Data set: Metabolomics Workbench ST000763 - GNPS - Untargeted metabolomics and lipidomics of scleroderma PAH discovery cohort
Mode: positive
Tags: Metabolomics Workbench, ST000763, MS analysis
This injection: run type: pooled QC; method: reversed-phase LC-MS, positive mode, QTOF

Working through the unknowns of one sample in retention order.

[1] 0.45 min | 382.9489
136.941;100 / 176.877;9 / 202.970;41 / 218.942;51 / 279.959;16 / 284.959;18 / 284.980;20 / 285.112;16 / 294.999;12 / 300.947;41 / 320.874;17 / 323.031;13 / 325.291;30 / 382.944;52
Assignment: Likely inorganic or metal-containing ion. A better scan would help confirm this. (p = 0.61)

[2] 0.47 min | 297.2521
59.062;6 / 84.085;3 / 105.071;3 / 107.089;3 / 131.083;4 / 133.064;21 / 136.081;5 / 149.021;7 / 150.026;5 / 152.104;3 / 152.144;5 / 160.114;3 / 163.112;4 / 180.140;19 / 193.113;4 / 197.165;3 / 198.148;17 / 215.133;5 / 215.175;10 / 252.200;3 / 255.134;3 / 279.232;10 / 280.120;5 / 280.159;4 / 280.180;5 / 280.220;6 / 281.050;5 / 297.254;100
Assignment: Fragments with one fitting formula: 152.144 C10H18N+.

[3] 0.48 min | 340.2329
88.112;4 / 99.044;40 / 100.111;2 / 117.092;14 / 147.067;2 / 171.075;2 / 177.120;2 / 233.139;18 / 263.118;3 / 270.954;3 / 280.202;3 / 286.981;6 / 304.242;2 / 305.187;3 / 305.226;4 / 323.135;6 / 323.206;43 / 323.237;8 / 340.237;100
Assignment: Tentative formulas, best first: C15H34NO7+ 0.48. Mass differences fit NH3 to 323.206. Fragments with one fitting formula: 117.092 C6H13O2+, 88.112 C5H14N+.

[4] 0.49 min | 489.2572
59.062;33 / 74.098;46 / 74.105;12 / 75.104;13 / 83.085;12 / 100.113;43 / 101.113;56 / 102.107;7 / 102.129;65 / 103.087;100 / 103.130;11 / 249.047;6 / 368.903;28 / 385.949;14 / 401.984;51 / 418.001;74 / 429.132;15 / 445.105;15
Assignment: Fragments with one fitting formula: 103.087 C4H11N2O+, 102.129 C6H16N+, 100.113 C6H14N+, 83.085 C6H11+.

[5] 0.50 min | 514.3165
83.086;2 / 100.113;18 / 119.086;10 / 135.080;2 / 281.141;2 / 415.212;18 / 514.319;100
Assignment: Tentative formulas, best first: C30H44NO6+ 0.40. Fragments with one fitting formula: 119.086 C9H11+, 100.113 C6H14N+, 83.086 C6H11+.

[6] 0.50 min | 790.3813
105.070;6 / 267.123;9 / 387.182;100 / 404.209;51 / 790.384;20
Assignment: C44H56NO12+; most likely C22H26O6 as [2M+NH4]+. No structure assigned. Another ion of the same compound would help confirm this. (p = 0.82).
Peak assignments: 105.070 C8H9+; 267.123 C14H19O5+; 387.182 C22H27O6+; 404.209 C22H30NO6+; 790.384 C44H56NO12+ (precursor)

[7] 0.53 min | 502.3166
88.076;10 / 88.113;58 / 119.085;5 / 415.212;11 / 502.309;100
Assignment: Tentative formulas, best first: C29H44NO6+ 0.46; C22H49NO9P+ 0.24. Fragments with one fitting formula: 119.085 C9H11+, 88.113 C5H14N+, 88.076 C4H10NO+.

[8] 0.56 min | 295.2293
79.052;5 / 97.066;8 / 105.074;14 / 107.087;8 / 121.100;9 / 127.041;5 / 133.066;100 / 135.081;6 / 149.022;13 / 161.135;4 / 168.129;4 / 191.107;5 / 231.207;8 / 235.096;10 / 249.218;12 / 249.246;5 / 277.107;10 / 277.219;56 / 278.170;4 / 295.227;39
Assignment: Ion formula probably C18H31O3+. A better scan would help confirm this. (p = 0.79).
Peak assignments: 97.066 C6H9O+; 133.066 C9H9O+; 135.081 C9H11O+; 277.219 C18H29O2+ loss of H2O; 295.227 C18H31O3+ (precursor)

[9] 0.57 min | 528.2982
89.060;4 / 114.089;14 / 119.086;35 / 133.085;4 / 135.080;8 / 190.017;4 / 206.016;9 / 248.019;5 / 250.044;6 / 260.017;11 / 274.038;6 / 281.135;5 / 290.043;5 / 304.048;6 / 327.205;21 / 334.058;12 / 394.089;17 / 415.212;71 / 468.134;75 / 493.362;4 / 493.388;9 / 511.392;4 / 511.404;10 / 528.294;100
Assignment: Fragments with one fitting formula: 119.086 C9H11+, 89.060 C4H9O2+.

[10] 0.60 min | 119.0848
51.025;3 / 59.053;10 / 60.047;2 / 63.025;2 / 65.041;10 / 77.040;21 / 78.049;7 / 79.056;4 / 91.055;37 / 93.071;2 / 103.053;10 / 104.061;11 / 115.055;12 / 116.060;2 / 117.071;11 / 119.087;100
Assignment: Fragments with one fitting formula: 117.071 C9H9+, 93.071 C7H9+, 91.055 C7H7+, 79.056 C6H7+.

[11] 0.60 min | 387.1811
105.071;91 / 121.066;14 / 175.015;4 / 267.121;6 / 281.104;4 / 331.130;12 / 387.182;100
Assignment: Tentatively Cc1ccc(C2OC3COC(c4ccc(C)cc4)OC3C(C(O)CO)O2)cc1 (C22H26O6, [M+H]+). (p = 0.50).
Possible structures for C22H26O6 [M+H]+ (probability): Cc1ccc(C2OC3COC(c4ccc(C)cc4)OC3C(C(O)CO)O2)cc1, p=50%; Cc1ccc(C2OCC(C(O)C(O)C3COC(c4ccc(C)cc4)O3)O2)cc1, p=5%; none of these, p=45%
Peak assignments: 105.071 C8H9+; 121.066 C8H9O+; 281.104 C14H17O6+; 387.182 C22H27O6+ (precursor)

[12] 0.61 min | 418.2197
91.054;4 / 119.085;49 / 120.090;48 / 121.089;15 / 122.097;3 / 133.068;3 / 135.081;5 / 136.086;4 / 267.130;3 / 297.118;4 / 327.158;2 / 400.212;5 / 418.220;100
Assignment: Tentative formulas, best first: C18H32N3O8+ 0.46. Fragments with one fitting formula: 122.097 C8H12N+, 119.085 C9H11+, 91.054 C7H7+.

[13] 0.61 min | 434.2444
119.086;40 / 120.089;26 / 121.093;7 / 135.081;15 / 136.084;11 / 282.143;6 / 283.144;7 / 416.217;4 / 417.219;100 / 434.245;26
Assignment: Ion formula probably C26H32N3O3+. A better scan would help confirm this. (p = 0.75).
Peak assignments: 119.086 C9H11+; 135.081 C9H11O+; 283.144 C17H19N2O2+; 417.219 C26H29N2O3+ loss of NH3; 434.245 C26H32N3O3+ (precursor)

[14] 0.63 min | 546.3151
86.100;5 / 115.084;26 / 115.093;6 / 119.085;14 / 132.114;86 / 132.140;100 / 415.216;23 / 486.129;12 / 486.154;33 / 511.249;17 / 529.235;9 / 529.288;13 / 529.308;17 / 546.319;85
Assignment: Mass differences fit NH3 to 529.288. Fragments with one fitting formula: 132.114 C5H14N3O+.

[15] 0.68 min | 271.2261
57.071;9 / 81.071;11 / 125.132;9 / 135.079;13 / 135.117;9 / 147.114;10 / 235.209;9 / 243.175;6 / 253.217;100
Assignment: C16H31O3+; most likely C16H30O3 as [M+H]+. No structure assigned. A better scan would help confirm this. (p = 0.71).
Peak assignments: 57.071 C4H9+; 81.071 C6H9+; 135.117 C10H15+; 253.217 C16H29O2+ loss of H2O

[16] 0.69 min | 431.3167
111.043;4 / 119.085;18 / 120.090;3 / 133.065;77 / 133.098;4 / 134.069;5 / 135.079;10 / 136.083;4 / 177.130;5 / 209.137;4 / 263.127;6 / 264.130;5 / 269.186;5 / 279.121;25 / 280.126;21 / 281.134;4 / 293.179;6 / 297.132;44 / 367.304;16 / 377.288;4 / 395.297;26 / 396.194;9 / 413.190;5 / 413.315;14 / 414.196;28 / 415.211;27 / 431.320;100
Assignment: Composition C27H43O4+; not identified further. A better scan would help confirm this.

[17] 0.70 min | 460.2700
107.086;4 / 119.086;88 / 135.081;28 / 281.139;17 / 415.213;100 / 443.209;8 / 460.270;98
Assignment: Ion formula probably C26H38NO6+. (p = 0.59).
Peak assignments: 107.086 C8H11+; 119.086 C9H11+; 135.081 C9H11O+; 281.139 C15H21O5+; 415.213 C24H31O6+ loss of C2H7N; 460.270 C26H38NO6+ (precursor)

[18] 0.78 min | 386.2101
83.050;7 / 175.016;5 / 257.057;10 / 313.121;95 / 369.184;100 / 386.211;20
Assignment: Ion formula probably C19H33NO5P+. (p = 0.57).
Peak assignments: 83.050 C5H7O+; 175.016 C6H8O4P+; 257.057 C11H14O5P+; 313.121 C15H22O5P+ loss of C4H11N; 369.184 C19H30O5P+ loss of NH3; 386.211 C19H33NO5P+ (precursor)

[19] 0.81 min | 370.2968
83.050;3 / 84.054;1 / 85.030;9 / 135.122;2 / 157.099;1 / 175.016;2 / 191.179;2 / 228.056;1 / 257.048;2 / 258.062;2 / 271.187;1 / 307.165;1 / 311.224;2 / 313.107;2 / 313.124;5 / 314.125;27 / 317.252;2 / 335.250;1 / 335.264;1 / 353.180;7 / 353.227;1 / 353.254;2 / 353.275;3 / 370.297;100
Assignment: Ion formula probably C21H40NO4+. This spectrum alone may not be enough to confirm it.
